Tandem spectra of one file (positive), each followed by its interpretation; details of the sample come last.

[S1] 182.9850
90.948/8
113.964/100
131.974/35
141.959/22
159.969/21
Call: Likely inorganic or metal-containing ion. Confidence 0.80. Observed at 0.8 min.

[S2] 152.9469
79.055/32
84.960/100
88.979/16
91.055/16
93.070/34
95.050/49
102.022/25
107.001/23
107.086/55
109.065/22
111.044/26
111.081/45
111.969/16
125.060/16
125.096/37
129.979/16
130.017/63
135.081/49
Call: Not annotated. Observed at 0.8 min.

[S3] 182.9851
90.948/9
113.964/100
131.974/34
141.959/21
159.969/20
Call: Likely inorganic or metal-containing ion. Confidence 0.80. Observed at 0.7 min.

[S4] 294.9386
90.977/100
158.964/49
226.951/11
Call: Likely inorganic or metal-containing ion. Confidence 0.80. Observed at 0.7 min.

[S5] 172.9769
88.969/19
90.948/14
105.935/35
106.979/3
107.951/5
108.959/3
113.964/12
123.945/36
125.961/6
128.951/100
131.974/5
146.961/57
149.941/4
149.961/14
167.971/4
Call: Likely inorganic or metal-containing ion. Confidence 0.80. Observed at 0.9 min.

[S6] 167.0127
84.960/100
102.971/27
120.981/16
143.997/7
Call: Likely inorganic or metal-containing ion. Confidence 0.80. Observed at 0.9 min.

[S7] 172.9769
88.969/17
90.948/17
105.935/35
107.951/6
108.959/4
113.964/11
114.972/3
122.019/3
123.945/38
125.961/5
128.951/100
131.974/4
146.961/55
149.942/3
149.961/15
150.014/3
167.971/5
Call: Likely inorganic or metal-containing ion. Confidence 0.80. Observed at 0.7 min.

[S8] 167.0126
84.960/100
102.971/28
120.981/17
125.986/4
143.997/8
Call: Likely inorganic or metal-containing ion. Confidence 0.80. Observed at 0.8 min.

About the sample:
Instrument: Q Exactive
Method: positive mode
Run type: blank
Title: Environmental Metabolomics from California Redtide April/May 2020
